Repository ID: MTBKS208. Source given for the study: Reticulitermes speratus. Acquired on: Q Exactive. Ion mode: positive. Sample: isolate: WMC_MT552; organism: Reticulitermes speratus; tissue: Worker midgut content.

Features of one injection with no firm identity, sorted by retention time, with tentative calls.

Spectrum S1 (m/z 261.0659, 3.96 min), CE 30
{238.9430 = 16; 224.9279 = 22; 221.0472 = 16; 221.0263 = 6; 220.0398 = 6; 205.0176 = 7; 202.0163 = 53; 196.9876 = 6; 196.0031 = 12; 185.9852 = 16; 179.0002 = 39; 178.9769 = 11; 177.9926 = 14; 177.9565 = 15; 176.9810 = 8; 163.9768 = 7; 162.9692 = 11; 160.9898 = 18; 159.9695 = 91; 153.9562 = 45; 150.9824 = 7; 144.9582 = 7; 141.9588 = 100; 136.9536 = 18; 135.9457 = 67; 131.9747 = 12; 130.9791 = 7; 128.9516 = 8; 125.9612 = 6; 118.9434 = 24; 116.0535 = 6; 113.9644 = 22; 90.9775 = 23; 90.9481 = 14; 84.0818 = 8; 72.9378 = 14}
Likely iron adduct ion: FeC9H19NO4+.

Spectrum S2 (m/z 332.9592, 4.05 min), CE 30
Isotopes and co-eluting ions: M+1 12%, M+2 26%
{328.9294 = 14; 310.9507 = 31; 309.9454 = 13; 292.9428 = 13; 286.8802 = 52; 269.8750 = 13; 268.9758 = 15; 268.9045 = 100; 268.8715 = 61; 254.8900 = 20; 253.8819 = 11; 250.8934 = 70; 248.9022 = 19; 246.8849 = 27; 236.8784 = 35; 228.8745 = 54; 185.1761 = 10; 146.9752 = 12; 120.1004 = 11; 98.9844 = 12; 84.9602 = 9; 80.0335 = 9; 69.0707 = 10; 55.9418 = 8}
Reads as inorganic or metal-containing ion.

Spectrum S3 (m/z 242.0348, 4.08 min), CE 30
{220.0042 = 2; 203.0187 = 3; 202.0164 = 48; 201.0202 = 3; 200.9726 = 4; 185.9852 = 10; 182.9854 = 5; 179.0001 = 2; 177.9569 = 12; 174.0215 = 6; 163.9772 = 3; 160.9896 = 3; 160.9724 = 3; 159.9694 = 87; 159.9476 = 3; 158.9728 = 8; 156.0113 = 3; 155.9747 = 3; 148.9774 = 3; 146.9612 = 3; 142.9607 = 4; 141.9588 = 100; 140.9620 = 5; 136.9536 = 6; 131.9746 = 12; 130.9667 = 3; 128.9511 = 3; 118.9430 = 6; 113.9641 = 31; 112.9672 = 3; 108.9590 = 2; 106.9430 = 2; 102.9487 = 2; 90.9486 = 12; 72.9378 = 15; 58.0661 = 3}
Reads as inorganic or metal-containing ion.

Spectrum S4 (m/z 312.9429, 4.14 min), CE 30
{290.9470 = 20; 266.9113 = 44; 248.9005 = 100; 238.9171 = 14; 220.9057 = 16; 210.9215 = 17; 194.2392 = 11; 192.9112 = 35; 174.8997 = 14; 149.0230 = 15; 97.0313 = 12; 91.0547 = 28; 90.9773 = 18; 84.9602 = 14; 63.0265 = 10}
Reads as inorganic or metal-containing ion.

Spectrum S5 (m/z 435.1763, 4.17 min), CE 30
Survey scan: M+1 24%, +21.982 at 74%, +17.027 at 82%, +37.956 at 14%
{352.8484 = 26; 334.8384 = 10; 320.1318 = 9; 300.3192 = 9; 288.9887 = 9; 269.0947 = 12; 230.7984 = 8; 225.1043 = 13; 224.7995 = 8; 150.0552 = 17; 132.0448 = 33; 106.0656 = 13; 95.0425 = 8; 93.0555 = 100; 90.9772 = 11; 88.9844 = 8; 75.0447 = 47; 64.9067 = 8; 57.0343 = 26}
Best ion formula, uncertain: C21H27N2O8+. Another ion of the same compound would help confirm this.
Peak formulas, by exact mass: 57.0343: C3H5O+; 75.0447: C3H7O2+; 93.0555: C3H9O3+; 106.0656: C7H8N+; 132.0448: C8H6NO+; 150.0552: C8H8NO2+

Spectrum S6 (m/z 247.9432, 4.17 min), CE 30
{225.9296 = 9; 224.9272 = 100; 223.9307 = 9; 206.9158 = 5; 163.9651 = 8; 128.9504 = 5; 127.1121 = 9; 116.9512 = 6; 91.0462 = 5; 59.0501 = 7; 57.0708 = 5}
Reads as inorganic or metal-containing ion.

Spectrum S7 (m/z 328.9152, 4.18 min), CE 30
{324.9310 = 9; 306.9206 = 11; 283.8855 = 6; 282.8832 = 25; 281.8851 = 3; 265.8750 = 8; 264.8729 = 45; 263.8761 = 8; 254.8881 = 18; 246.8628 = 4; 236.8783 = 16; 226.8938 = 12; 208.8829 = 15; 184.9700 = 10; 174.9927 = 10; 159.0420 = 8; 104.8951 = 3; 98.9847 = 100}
Reads as inorganic or metal-containing ion. The spectrum may be mixed.

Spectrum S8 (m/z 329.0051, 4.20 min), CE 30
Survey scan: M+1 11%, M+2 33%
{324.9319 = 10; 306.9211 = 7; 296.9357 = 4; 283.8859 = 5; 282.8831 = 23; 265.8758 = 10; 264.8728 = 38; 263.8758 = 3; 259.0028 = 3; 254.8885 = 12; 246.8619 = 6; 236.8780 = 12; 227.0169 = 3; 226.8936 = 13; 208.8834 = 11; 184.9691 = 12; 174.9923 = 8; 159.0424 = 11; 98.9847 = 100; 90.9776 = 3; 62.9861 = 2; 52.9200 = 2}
Reads as inorganic or metal-containing ion.

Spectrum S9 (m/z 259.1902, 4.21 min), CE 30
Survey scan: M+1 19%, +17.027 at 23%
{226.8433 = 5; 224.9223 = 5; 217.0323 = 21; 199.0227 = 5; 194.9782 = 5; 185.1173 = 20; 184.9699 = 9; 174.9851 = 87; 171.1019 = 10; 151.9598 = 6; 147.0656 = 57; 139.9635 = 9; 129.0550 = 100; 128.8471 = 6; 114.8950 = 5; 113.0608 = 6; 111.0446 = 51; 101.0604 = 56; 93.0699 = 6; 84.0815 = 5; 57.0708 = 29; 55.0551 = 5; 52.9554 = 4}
Tentatively dibutyladipate, CCCCOC(=O)CCCCC(=O)OCCCC (C14H26O4, [M+H]+). Class: Fatty Acyls.
Structure candidates for C14H26O4 [M+H]+, most likely first: dibutyladipate, CCCCOC(=O)CCCCC(=O)OCCCC (0.54); Diisobutyl adipate, CC(C)COC(=O)CCCCC(=O)OCC(C)C (0.19); other (0.27)
Peak formulas, by exact mass: 55.0551: C4H7+; 57.0708: C4H9+; 93.0699: C7H9+; 101.0604: C5H9O2+; 111.0446: C6H7O2+; 113.0608: C6H9O2+; 129.0550: C6H9O3+; 147.0656: C6H11O4+; 171.1019: C9H15O3+ (C5H12O lost); 185.1173: C10H17O3+ (C4H10O lost)

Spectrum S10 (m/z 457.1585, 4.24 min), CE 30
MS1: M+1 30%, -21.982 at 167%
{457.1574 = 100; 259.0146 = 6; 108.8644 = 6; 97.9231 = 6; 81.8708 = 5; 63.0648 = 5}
Best ion formula, uncertain: C21H26N2NaO8+. Another ion of the same compound would help confirm this.

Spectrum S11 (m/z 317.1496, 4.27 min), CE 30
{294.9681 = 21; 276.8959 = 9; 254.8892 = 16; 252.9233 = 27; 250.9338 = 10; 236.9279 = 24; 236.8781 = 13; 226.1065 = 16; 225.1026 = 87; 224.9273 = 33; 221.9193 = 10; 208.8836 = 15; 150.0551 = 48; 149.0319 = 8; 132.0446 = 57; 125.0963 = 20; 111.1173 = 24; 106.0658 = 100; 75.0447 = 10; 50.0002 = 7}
Tentative formulas, best first: C17H21N2O4+, score 0.85. Top candidate: [M+H]+ of C17H20N2O4. Under C17H21N2O4+: assigned ions: 225.1026 C14H13N2O+, 150.0551 C8H8NO2+, 132.0446 C8H6NO+, 125.0963 C8H13O+, 111.1173 C8H15+, 106.0658 C7H8N+, 75.0447 C3H7O2+. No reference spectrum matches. The spectrum may be mixed.

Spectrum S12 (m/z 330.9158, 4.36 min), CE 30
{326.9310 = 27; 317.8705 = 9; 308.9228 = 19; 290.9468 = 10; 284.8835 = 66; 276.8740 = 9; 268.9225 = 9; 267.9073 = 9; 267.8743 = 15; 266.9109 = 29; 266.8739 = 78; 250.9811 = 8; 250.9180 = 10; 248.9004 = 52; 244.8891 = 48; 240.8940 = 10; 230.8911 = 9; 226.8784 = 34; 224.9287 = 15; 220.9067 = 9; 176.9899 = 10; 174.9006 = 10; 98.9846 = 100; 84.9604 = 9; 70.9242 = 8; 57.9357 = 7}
Reads as inorganic or metal-containing ion.

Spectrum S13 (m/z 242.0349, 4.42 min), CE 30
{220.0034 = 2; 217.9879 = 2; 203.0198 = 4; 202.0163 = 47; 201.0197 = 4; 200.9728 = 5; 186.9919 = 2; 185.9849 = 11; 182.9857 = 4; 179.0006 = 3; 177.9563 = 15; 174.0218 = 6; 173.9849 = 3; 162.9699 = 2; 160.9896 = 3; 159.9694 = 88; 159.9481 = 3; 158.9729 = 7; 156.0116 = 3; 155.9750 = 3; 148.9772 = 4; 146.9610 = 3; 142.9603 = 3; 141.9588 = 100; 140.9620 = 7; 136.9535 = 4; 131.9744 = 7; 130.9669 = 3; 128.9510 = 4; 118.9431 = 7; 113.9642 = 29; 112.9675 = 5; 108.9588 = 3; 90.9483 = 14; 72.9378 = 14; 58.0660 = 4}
Reads as inorganic or metal-containing ion.

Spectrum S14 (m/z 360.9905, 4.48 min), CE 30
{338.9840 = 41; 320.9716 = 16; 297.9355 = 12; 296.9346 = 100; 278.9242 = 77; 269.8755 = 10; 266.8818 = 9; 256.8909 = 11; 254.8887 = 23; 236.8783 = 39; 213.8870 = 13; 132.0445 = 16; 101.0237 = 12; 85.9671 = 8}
Reads as inorganic or metal-containing ion.

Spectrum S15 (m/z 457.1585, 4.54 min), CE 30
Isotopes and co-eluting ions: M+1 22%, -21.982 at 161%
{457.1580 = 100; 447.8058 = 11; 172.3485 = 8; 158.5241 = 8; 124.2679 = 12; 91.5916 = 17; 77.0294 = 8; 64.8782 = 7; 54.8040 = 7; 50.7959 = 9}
Ion formula C21H26N2NaO8+; adduct and structure open. Another ion of the same compound would help confirm this.

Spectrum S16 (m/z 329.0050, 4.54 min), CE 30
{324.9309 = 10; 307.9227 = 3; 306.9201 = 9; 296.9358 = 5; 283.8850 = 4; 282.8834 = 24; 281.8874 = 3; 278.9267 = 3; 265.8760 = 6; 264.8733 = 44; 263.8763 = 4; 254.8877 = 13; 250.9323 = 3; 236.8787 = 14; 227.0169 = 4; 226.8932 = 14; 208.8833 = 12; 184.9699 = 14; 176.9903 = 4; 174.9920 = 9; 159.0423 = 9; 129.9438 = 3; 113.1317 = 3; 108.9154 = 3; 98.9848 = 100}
Reads as inorganic or metal-containing ion. The spectrum may be mixed.
